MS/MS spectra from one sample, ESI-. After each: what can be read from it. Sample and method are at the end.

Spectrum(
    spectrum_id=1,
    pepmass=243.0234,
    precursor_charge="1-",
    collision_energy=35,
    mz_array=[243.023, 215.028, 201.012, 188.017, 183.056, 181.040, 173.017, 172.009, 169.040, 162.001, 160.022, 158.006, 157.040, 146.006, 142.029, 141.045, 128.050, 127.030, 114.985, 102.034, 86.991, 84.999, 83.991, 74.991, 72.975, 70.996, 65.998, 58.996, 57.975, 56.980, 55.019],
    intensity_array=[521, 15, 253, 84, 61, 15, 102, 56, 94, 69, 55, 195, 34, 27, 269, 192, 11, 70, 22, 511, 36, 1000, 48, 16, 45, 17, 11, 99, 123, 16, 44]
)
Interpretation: C12H7N2O2S-; most likely C12H8N2O2S as [M-H]-. No structure assigned. Confidence 0.82. tR 0.7 min.
Peaks: 243.023 = C12H7N2O2S- (precursor); 188.017 = C10H6NOS- (loss of C2HNO); 183.056 = C11H7N2O- (loss of COS); 173.017 = C9H5N2S- (loss of C3H2O2); 160.022 = C9H6NS- (loss of C3HNO2); 141.045 = C9H5N2-; 102.034 = C7H4N-; 83.991 = C3H2NS-; 72.975 = C2HOS-; 57.975 = CNS-

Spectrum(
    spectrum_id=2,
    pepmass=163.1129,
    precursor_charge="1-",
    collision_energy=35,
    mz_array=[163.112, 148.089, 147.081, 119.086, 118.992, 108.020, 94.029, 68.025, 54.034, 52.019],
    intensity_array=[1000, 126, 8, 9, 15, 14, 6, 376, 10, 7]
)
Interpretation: C11H15O-; most likely C11H16O as [M-H]-. No structure assigned. tR 1.0 min.

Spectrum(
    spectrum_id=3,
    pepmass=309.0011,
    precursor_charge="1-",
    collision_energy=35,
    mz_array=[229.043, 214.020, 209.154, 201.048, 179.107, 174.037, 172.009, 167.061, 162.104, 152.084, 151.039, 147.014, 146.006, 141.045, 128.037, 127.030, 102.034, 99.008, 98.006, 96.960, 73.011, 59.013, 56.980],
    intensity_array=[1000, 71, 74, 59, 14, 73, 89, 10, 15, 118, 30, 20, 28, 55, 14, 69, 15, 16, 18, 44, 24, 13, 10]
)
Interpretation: Precursor loses SO3 to 229.043. Ranked ion formulas (unconfirmed): C12H9N2O4S2-, score 0.82. If right, neutral C12H10N2O4S2, [M-H]-. If C12H9N2O4S2-: peaks explained: 229.043 C12H9N2OS-, 201.048 C11H9N2S-, 174.037 C10H8NS-, 141.045 C9H5N2-, 96.960 HO4S-. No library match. tR 0.7 min.

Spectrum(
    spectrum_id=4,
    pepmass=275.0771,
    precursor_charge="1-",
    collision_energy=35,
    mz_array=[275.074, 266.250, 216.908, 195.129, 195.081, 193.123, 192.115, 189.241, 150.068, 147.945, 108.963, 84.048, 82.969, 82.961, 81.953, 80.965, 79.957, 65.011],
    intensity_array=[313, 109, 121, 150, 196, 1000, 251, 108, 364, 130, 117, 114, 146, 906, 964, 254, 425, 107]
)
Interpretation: The ion is C12H17O5S-. The selected precursor is its M+2 isotope peak. tR 0.8 min.

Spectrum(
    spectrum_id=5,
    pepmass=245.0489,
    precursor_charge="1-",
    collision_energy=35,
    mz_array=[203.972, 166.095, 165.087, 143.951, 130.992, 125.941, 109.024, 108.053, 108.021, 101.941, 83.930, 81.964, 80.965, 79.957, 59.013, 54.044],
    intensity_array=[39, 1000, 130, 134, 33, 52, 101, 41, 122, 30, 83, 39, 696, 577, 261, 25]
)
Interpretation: C10H13O5S-; most likely C10H14O5S as [M-H]-. No structure assigned. Confidence 0.97. tR 0.9 min.
Peaks: 143.951 = C4O4S-•; 108.021 = C6H4O2-•; 80.965 = HO3S-; 59.013 = C2H3O2-
Structure candidates for C10H14O5S [M-H]-, most likely first: 0.17 (3-tert-butyl-4-hydroxyphenyl) hydrogen sulfate, CC(C)(C)c1cc(OS(=O)(=O)O)ccc1O; 0.83 something else

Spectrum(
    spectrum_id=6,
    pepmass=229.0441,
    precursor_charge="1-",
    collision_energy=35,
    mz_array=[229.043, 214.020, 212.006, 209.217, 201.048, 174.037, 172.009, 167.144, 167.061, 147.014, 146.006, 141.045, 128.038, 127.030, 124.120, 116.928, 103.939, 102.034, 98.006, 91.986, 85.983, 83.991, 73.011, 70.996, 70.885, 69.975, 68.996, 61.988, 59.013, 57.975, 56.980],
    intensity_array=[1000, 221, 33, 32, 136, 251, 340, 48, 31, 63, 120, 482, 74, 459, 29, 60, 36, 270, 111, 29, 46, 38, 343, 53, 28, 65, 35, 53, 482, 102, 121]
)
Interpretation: Precursor loses CO to 201.048. Fragments with one fitting formula: 167.061 C11H7N2-, 141.045 C9H5N2-, 102.034 C7H4N-, 59.013 C2H3O2-. No confident formula. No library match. tR 0.7 min.

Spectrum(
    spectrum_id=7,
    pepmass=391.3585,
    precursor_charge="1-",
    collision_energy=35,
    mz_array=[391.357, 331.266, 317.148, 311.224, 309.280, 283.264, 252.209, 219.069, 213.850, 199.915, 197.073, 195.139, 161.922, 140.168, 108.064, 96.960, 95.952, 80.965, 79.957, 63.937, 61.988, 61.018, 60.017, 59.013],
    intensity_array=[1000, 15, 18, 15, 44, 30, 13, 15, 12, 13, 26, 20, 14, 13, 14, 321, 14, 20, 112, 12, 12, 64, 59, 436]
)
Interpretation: Best ion formula, uncertain: C26H47O2-. tR 1.0 min.

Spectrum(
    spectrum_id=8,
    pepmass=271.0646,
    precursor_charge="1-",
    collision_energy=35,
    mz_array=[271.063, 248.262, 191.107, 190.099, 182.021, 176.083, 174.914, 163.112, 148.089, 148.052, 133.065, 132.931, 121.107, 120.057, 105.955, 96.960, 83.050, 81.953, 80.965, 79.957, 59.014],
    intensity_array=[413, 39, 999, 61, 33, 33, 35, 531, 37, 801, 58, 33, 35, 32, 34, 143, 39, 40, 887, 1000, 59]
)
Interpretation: Precursor loses SO3 to 191.107. Ranked ion formulas (unconfirmed): C12H15O5S-, score 0.89. If right, neutral C12H16O5S, [M-H]-. If C12H15O5S-: assigned ions: 191.107 C12H15O2-, 163.112 C11H15O-, 133.065 C9H9O-, 96.960 HO4S-, 80.965 HO3S-, 59.014 C2H3O2-. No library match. tR 0.8 min.

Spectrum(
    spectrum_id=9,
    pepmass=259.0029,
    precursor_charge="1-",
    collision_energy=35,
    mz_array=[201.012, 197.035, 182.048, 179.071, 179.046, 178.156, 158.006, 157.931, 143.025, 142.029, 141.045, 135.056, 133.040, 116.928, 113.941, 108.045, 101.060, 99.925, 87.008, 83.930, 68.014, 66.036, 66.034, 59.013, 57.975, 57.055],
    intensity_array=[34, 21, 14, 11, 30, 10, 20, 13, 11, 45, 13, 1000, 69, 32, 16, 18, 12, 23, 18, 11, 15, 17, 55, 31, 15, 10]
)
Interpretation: Ranked ion formulas (unconfirmed): C8H7N2O6S-, score 0.91. If right, neutral C8H8N2O6S, [M-H]-. If C8H7N2O6S-: assigned ions: 135.056 C7H7N2O-, 133.040 C7H5N2O-, 66.034 C4H4N-. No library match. tR 0.8 min.

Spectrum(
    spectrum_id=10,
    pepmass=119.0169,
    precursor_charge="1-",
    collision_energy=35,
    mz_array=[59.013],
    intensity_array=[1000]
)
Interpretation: Best ion formula, uncertain: C4H7O2S-. This ion alone may not settle the call. Confidence 0.73. tR 0.8 min.
Peaks: 59.013 = C2H3O2- (loss of C2H4S)

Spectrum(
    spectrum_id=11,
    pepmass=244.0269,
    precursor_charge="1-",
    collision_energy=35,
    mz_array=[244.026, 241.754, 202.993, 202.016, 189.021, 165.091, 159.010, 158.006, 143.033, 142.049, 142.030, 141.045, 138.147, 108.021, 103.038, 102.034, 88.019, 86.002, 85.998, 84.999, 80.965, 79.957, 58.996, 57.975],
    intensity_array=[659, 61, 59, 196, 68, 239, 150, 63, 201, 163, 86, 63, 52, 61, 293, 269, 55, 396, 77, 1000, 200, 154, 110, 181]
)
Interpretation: Best ion formula, uncertain: C12H7N2O2S-. The selected precursor is its M+1 isotope peak. tR 0.9 min.

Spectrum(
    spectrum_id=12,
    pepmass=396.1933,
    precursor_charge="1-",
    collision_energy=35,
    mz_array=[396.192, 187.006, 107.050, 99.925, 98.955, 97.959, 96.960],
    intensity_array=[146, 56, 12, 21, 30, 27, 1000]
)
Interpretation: Tentatively pregnenolone sulfate, CC(=O)C1CCC2C3CC=C4CC(OS(=O)(=O)O)CCC4(C)C3CCC12C (C21H32O5S, [M-H]-). Class: Steroids and steroid derivatives. The selected precursor is its M+1 isotope peak. Confidence 0.61. tR 0.9 min.

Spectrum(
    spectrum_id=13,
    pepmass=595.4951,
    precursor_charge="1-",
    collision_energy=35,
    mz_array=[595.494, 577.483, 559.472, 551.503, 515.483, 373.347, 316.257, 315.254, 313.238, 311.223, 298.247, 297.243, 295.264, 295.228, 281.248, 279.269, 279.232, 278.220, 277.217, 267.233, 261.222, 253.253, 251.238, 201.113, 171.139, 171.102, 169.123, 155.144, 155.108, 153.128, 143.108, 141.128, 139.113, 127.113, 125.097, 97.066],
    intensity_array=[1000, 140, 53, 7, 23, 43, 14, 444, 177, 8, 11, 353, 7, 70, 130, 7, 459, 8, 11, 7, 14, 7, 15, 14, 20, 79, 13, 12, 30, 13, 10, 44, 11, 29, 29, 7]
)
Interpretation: The ion is C36H67O6-. tR 1.0 min.

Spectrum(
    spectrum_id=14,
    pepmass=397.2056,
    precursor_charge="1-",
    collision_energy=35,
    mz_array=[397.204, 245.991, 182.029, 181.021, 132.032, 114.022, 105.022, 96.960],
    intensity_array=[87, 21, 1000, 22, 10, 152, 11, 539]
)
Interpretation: Best ion formula, uncertain: C21H33O5S-. Much of the strong signal is not assigned to this ion. tR 1.0 min.

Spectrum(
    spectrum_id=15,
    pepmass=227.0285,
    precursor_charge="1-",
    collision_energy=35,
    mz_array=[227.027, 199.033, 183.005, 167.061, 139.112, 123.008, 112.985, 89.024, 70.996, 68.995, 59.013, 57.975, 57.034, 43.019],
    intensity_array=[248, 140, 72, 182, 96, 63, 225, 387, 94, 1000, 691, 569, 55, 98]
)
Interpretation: Precursor loses CO to 199.033. Fragments with one fitting formula: 89.024 C3H5O3-, 59.013 C2H3O2-, 43.019 C2H3O-. Commonly read as 89.024 (lactate), though other structures fit. No confident formula. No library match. tR 0.7 min.

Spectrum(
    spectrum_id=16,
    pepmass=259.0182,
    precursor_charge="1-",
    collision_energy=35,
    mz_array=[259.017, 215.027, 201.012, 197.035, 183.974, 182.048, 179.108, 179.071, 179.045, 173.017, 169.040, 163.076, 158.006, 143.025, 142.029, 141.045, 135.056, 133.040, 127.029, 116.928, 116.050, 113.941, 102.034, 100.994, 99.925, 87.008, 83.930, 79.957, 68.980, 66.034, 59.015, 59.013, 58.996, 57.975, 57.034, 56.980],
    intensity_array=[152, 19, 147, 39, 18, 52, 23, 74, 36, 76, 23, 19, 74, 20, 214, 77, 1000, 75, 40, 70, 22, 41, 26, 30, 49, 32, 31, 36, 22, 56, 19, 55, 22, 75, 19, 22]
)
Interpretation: Ranked ion formulas (unconfirmed): C12H7N2O3S-, score 0.78. If right, neutral C12H8N2O3S, [M-H]-. If C12H7N2O3S-: fragments: 173.017 C9H5N2S-, 141.045 C9H5N2-, 57.975 CNS-. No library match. tR 0.8 min.

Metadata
Species: Homo sapiens
Mass spectrometer: Thermo Orbitrap Fusion Lumos Tribrid
This injection: clinical group: leukemia, long-term responder to CD19 CAR T therapy; method: HILIC negative; treatment: CD19 CAR T cell therapy; material: bone marrow serum; time: day 28 after CAR T infusion; outcome: Long-term responders
Study: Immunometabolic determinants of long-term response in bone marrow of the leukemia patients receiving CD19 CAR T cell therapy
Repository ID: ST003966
